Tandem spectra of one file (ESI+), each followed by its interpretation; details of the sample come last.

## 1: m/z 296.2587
279.2323 45 C18H31O2+ loss of NH3
261.2217 31 C18H29O+ loss of H2O + NH3
243.2111 20 C18H27+ loss of 2 H2O + NH3
149.1327 19 C11H17+
148.0251 25
135.1170 26 C10H15+
133.1014 16 C10H13+
123.1170 35 C9H15+
121.1014 33 C9H13+
116.0530 100
109.1014 65 C8H13+
107.0857 23 C8H11+
97.1013 16 C7H13+
95.0857 81 C7H11+
93.0700 25 C7H9+
88.0217 37
83.0858 25 C6H11+
81.0702 74 C6H9+
73.0400 35
69.0703 26 C5H9+
67.0547 41 C5H7+
57.0704 21 C4H9+
The ion is C18H34NO2+. Confidence 0.99. It comes off at 5.1 min.

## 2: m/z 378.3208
212.2093 16
211.2060 100
193.1954 15 C14H25+
151.0968 22 C6H15O4+
137.1327 7 C10H17+
123.1171 12 C9H15+
113.0962 7 C7H13O+
109.1014 21 C8H13+
97.1014 9 C7H13+
95.0857 23 C7H11+
89.0599 16
85.1014 6 C6H13+
85.0650 6 C5H9O+
83.0858 11 C6H11+
81.0702 16 C6H9+
73.0652 49 C4H9O+
71.0859 6 C5H11+
71.0495 7 C4H7O+
69.0703 8 C5H9+
67.0547 6 C5H7+
57.0704 12 C4H9+
55.0548 11 C4H7+
C20H44NO5+; most likely C20H40O5 as [M+NH4]+. No structure assigned. Confidence 0.85. It comes off at 5.1 min.

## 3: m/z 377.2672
377.2668 100 C21H38NaO4+ (precursor)
359.2563 32 C21H36NaO3+ loss of H2O
289.2507 32 C18H34NaO+ loss of C3H4O3
211.2060 24 C14H27O+
195.1232 8
163.0756 15 C10H11O2+
151.0967 14 C6H15O4+
149.0237 14
133.0861 16
123.1170 14 C9H15+
123.0806 19 C8H11O+
121.1014 11 C9H13+
109.1014 21 C8H13+
107.0857 9 C8H11+
97.1014 10 C7H13+
95.0857 23 C7H11+
89.0599 24
87.0443 14 C4H7O2+
83.0858 9 C6H11+
81.0702 21 C6H9+
69.0703 15 C5H9+
57.0705 14 C4H9+
Best ion formula, uncertain: C21H38NaO4+. Confidence 0.68. It comes off at 5.4 min.

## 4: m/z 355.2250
255.1360 24 C10H24O5P+
227.1282 55
199.0733 95 C6H16O5P+
165.0913 29 C10H13O2+
151.1485 23 C11H19+
149.1328 14 C11H17+
143.0107 19 C2H8O5P+
137.1327 11 C10H17+
123.1170 26 C9H15+
121.1014 13 C9H13+
121.0651 42 C8H9O+
109.1014 68 C8H13+
101.0963 28 C6H13O+
98.9844 29 H4O4P+
97.1014 15 C7H13+
95.0857 34 C7H11+
89.0599 19 C4H9O2+
83.0858 47 C6H11+
81.0702 18 C6H9+
69.0703 23 C5H9+
57.0705 100 C4H9+
55.0548 40 C4H7+
Best ion formula, uncertain: C16H36O6P+. Confidence 0.67. It comes off at 5.4 min.
Possible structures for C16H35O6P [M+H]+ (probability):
CCCCOCCOP(=O)(OCCCC)OCCOCCCC (in silico) 0.21
not listed 0.79

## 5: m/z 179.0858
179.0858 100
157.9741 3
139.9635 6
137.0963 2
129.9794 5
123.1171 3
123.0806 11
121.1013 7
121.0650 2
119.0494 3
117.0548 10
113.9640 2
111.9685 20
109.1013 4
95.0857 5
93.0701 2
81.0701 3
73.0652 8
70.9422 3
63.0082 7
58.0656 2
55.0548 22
The ion is C14H11+. May be an in-source fragment. It comes off at 5.3 min.

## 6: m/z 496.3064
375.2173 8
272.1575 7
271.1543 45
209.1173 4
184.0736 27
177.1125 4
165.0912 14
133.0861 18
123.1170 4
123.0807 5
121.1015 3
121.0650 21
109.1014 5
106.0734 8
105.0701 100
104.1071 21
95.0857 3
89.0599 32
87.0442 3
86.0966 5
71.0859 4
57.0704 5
Small ions: 133.0861 C6H13O3+, 121.0650 C8H9O+, 109.1014 C8H13+, 105.0701 C8H9+, 104.1071 C5H14NO+, 89.0599 C4H9O2+. It comes off at 5.6 min.

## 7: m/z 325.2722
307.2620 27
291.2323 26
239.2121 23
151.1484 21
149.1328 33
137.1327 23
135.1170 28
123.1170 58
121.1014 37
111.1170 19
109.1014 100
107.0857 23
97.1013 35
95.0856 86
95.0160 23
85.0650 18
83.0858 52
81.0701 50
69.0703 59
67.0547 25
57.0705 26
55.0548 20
Precursor loses H2O to 307.2620. Small ions: 151.1484 C11H19+, 149.1328 C11H17+, 137.1327 C10H17+, 135.1170 C10H15+, 123.1170 C9H15+, 121.1014 C9H13+, 111.1170 C8H15+, 109.1014 C8H13+, 107.0857 C8H11+, 97.1013 C7H13+, 95.0856 C7H11+, 85.0650 C5H9O+, 83.0858 C6H11+, 81.0701 C6H9+, 69.0703 C5H9+, 67.0547 C5H7+, 57.0705 C4H9+, 55.0548 C4H7+. It comes off at 5.5 min.

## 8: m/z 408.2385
279.0868 11 C14H15O6+
261.0763 13
175.0968 4
167.0342 3
150.0269 5
149.0237 100 C8H5O3+
123.1171 3
115.0756 3
114.0633 4
113.0599 50 C6H9O2+
109.1015 5 C8H13+
97.0650 7 C6H9O+
95.0857 4 C7H11+
95.0493 4
87.0443 3
85.0651 13 C5H9O+
81.0702 3
71.0859 30 C5H11+
71.0496 4 C4H7O+
69.0703 9 C5H9+
67.0547 3
57.0705 22 C4H9+
Best ion formula, uncertain: C22H34NO6+. Confidence 0.65. It comes off at 5.7 min.

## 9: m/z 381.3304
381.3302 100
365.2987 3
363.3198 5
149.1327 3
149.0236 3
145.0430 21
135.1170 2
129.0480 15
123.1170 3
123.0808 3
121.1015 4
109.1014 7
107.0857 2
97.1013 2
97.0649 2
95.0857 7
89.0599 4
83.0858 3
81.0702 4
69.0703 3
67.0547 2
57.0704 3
Precursor loses H2O to 363.3198. Small ions: 149.1327 C11H17+, 135.1170 C10H15+, 123.1170 C9H15+, 123.0808 C8H11O+, 121.1015 C9H13+, 109.1014 C8H13+, 107.0857 C8H11+, 97.1013 C7H13+, 97.0649 C6H9O+, 95.0857 C7H11+, 89.0599 C4H9O2+, 83.0858 C6H11+, 81.0702 C6H9+, 69.0703 C5H9+, 67.0547 C5H7+, 57.0704 C4H9+. It comes off at 5.2 min.

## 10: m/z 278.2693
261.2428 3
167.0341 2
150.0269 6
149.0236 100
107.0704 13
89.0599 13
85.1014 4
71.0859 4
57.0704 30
C15H36NO3+; most likely C15H32O3 as [M+NH4]+. No structure assigned. It comes off at 5.6 min.

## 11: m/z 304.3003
304.3004 100 C21H38N+ (precursor)
287.2377 1
262.2173 1
227.2008 2
149.0601 1
123.1169 1 C9H15+
121.1013 1
109.1015 2 C8H13+
97.1015 1
95.0857 2 C7H11+
90.9768 3
89.0599 3
87.0443 1
85.1014 2 C6H13+
83.0858 1 C6H11+
81.0701 1 C6H9+
81.0531 1
80.0498 24 C5H6N+
71.0859 4 C5H11+
69.0704 1 C5H9+
59.0497 1
57.0705 7 C4H9+
Likely Cetylpyridinium, CCCCCCCCCCCCCCCC[n+]1ccccc1 or a close isomer (C21H38N, [M]+). Confidence 0.78. It comes off at 5.7 min.
Possible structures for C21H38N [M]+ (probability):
Cetylpyridinium, CCCCCCCCCCCCCCCC[n+]1ccccc1 0.78
1-[(4S)-4-methylpentadecyl]pyridin-1-ium, CCCCCCCCCCCC(C)CCC[n+]1ccccc1 0.03
not listed 0.19

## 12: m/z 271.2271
271.2271 26 C16H31O3+ (precursor)
255.2321 41
230.2482 100
219.2113 18
217.1954 21 C16H25+ loss of 3 H2O
137.1327 23 C10H17+
135.1170 30 C10H15+
123.1170 44 C9H15+
121.1014 28 C9H13+
111.1170 25 C8H15+
109.1014 63 C8H13+
107.0857 18 C8H11+
99.0806 27 C6H11O+
97.1013 39 C7H13+
95.0857 62 C7H11+
85.0650 29 C5H9O+
83.0858 45 C6H11+
81.0701 46 C6H9+
71.0859 47 C5H11+
69.0703 66 C5H9+
67.0547 20 C5H7+
57.0704 44 C4H9+
The ion is C16H31O3+. Confidence 0.99. It comes off at 5.3 min.
Possible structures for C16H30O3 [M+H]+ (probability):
9-Oxohexadecanoic acid, CCCCCCCC(=O)CCCCCCCC(=O)O 0.24
10-keto palmitic acid, CCCCCCC(=O)CCCCCCCCC(=O)O 0.05
not listed 0.71

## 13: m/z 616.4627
459.2810 3
221.1384 2
177.1124 10 C8H17O4+
137.0965 1
134.0895 4
133.0862 56 C6H13O3+
131.0705 2
123.0807 3
121.1014 2
117.0911 2
109.1014 2
99.0443 1
97.0649 2
95.0857 2
90.0633 4
89.0599 100 C4H9O2+
87.0443 8 C4H7O2+
85.1014 2
81.0702 1
73.0652 2
71.0859 3
57.0704 3
Tentatively CCCCCCCCCCOCCOCCOCCOCCOCCOCCOCCOCCOCCOCCO or a related isomer (C30H62O11, [M+NH4]+). Likely class: Organooxygen compounds. Confidence 0.59. It comes off at 5.1 min.
Possible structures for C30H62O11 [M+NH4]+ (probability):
CCCCCCCCCCOCCOCCOCCOCCOCCOCCOCCOCCOCCOCCO 0.59
not listed 0.41

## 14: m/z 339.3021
339.3021 94 C20H39N2O2+ (precursor)
309.2904 39 C19H37N2O+ loss of CH2O
296.2952 53 C19H38NO+ loss of HNCO
249.2581 76 C18H33+ loss of C2H6N2O2
225.1965 26 C13H25N2O+
149.1327 21 C11H17+
137.1328 32 C10H17+
135.1171 25 C10H15+
123.1170 65 C9H15+
123.0806 29 C8H11O+
121.1014 33 C9H13+
109.1014 100 C8H13+
107.0857 29 C8H11+
97.1013 25 C7H13+
95.0857 86 C7H11+
93.0701 20 C7H9+
83.0858 35 C6H11+
81.0702 71 C6H9+
71.0860 17 C5H11+
69.0703 42 C5H9+
67.0547 23 C5H7+
57.0704 36 C4H9+
Best ion formula, uncertain: C20H39N2O2+. Confidence 0.76. It comes off at 5.3 min.

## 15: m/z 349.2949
227.2009 23
199.1694 7
195.1230 14 C8H19O5+
151.0967 8 C6H15O4+
149.0236 5
133.0862 30
123.1171 6 C9H15+
123.0806 4
121.1015 4
109.1014 9 C8H13+
107.0704 6 C4H11O3+
97.1014 6 C7H13+
95.0857 9 C7H11+
90.0631 4
89.0599 100
85.1014 27 C6H13+
85.0650 42 C5H9O+
83.0858 7 C6H11+
81.0701 6 C6H9+
71.0859 30 C5H11+
69.0703 9 C5H9+
57.0705 43 C4H9+
Tentatively 2-[2-[2-(2-undecoxyethoxy)ethoxy]ethoxy]ethanol, CCCCCCCCCCCOCCOCCOCCOCCO or a related isomer (C19H40O5, [M+H]+). Confidence 0.50. It comes off at 5.6 min.
Possible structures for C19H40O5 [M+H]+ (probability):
2-[2-[2-(2-undecoxyethoxy)ethoxy]ethoxy]ethanol, CCCCCCCCCCCOCCOCCOCCOCCO 0.43
not listed 0.57

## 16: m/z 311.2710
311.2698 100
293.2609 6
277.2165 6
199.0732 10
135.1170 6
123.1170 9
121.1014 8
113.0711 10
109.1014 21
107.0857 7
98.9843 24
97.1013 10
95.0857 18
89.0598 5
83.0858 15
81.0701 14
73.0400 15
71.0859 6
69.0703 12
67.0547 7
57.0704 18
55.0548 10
Precursor loses H2O to 293.2609. Small ions: 135.1170 C10H15+, 123.1170 C9H15+, 121.1014 C9H13+, 113.0711 C5H9N2O+, 109.1014 C8H13+, 107.0857 C8H11+, 97.1013 C7H13+, 95.0857 C7H11+, 89.0598 C4H9O2+, 83.0858 C6H11+, 81.0701 C6H9+, 73.0400 C2H5N2O+, 71.0859 C5H11+, 69.0703 C5H9+, 67.0547 C5H7+, 57.0704 C4H9+, 55.0548 C4H7+. It comes off at 5.2 min.

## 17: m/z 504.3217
462.2675 5
461.2644 18
443.2544 7
408.3406 10
407.3373 42 C22H47O6+ loss of H3NO3S
341.3056 13 C21H41O3+
257.2481 4 C16H33O2+
239.1493 14 C10H23O6+
195.0031 6
177.1123 8 C8H17O4+
133.0861 51 C6H13O3+
120.9663 9
109.1014 5 C8H13+
97.1013 4 C7H13+
95.0857 4 C7H11+
89.0599 100 C4H9O2+
85.1014 19 C6H13+
83.0858 5 C6H11+
73.0652 4 C4H9O+
71.0859 24 C5H11+
69.0703 6 C5H9+
57.0704 31 C4H9+
Tentatively C12-alkyl-5-ethoxy-sulfate, CCCCCCCCCCCCOCCOCCOCCOCCOCCOS(=O)(=O)O or a related isomer (C22H46O9S, [M+NH4]+). Confidence 0.70. It comes off at 5.5 min.
Possible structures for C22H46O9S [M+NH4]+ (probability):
C12-alkyl-5-ethoxy-sulfate, CCCCCCCCCCCCOCCOCCOCCOCCOCCOS(=O)(=O)O 0.70
not listed 0.30

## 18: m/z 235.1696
235.1697 100 C15H23O2+ (precursor)
217.1953 1
180.1102 3
179.1069 20 C11H15O2+ loss of C4H8
135.1171 1 C10H15+
133.1014 1
123.1170 1
123.0806 1 C8H11O+
123.0442 1 C7H7O2+
121.1014 1 C9H13+
117.0548 2
109.1014 1 C8H13+
109.0650 1
107.0856 1 C8H11+
95.0857 2 C7H11+
81.0701 1 C6H9+
73.0651 1
73.0288 1 C3H5O2+
69.0703 1
63.0081 1
57.0704 14 C4H9+
55.0548 1 C4H7+
[M+H]+ of C15H22O2, probably 3,5-Ditert-butyl-4-hydroxybenzaldehyde, CC(C)(C)c1cc(C=O)cc(C(C)(C)C)c1O. Confidence 0.83. It comes off at 5.3 min.
Possible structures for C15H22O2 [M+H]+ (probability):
3,5-Ditert-butyl-4-hydroxybenzaldehyde, CC(C)(C)c1cc(C=O)cc(C(C)(C)C)c1O 0.83
3,5-Di-tert-butylsalicylaldehyde, CC(C)(C)c1cc(C=O)c(O)c(C(C)(C)C)c1 0.06
not listed 0.11

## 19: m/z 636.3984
539.4167 3
371.2280 3
301.2737 3
281.2595 2
257.2483 4 C16H33O2+
177.1124 10 C8H17O4+
134.0896 3
133.0862 49 C6H13O3+
131.0705 2
123.0805 2
117.0912 5 C6H13O2+
111.1171 2
97.1012 3
90.0633 6
89.0599 100 C4H9O2+
87.0443 5 C4H7O2+
85.1014 18 C6H13+
83.0857 2
73.0652 7 C4H9O+
71.0859 25 C5H11+
69.0703 4 C5H9+
57.0705 26 C4H9+
C28H62NO12S+; most likely C28H58O12S as [M+NH4]+. No structure assigned. Confidence 0.82. It comes off at 5.6 min.
Possible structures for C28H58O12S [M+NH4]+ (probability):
CCCCCCCCCCCCOCCOCCOCCOCCOCCOCCOCCOCCOS(=O)(=O)O 0.50
not listed 0.50

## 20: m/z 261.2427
123.0806 1
121.0862 2
108.0737 3
107.0704 59 C4H11O3+
103.0756 2
99.1170 2
90.0632 4
89.0599 100
86.1048 3
85.1014 41 C6H13+
83.0858 1
72.0893 3
71.0860 51 C5H11+
69.0703 1
63.0446 3
59.0497 6 C3H7O+
58.0738 3
57.0705 80 C4H9+
Likely 2-(2-undecoxyethoxy)ethanol, CCCCCCCCCCCOCCOCCO or a close isomer (C15H32O3, [M+H]+). Confidence 0.74. It comes off at 5.6 min.
Possible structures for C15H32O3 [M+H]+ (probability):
2-(2-undecoxyethoxy)ethanol, CCCCCCCCCCCOCCOCCO 0.74
not listed 0.26

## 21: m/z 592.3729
496.3936 2
495.3899 8 C26H55O8+ loss of H3NO3S
327.2017 5 C14H31O8+
301.2740 3
281.2593 8
257.2479 5 C16H33O2+
177.1124 11 C8H17O4+
134.0895 4
133.0862 50 C6H13O3+
123.0806 2
117.0912 5 C6H13O2+
104.1072 6
97.1014 4
90.0633 5
89.0599 100 C4H9O2+
87.0443 4
85.1014 17 C6H13+
83.0858 3
73.0652 7 C4H9O+
71.0860 25 C5H11+
69.0704 3
57.0705 30 C4H9+
Tentatively CCCCCCCCCCCCOCCOCCOCCOCCOCCOCCOCCOS(=O)(=O)O or a related isomer (C26H54O11S, [M+NH4]+). Likely class: Organic sulfuric acids and derivatives. Confidence 0.63. It comes off at 5.6 min.
Possible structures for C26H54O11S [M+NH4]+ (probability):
CCCCCCCCCCCCOCCOCCOCCOCCOCCOCCOCCOS(=O)(=O)O 0.63
not listed 0.37

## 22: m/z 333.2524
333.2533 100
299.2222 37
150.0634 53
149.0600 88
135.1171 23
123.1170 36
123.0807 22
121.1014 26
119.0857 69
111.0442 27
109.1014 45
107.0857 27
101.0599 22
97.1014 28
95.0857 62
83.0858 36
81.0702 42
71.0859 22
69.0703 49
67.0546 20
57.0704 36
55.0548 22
Small ions: 135.1171 C10H15+, 123.1170 C9H15+, 123.0807 C8H11O+, 121.1014 C9H13+, 119.0857 C9H11+, 111.0442 C6H7O2+, 109.1014 C8H13+, 107.0857 C8H11+, 101.0599 C5H9O2+, 97.1014 C7H13+, 95.0857 C7H11+, 83.0858 C6H11+, 81.0702 C6H9+, 71.0859 C5H11+, 69.0703 C5H9+, 67.0546 C5H7+, 57.0704 C4H9+, 55.0548 C4H7+. It comes off at 5.3 min.

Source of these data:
Organism: Mus musculus
Mass spectrometer: Q Exactive
Material: feces
Method: C18 positive mode DDA Q Exactive
Project: Maternal Infant Mouse Antibiotics
Keywords: antibiotics, milk
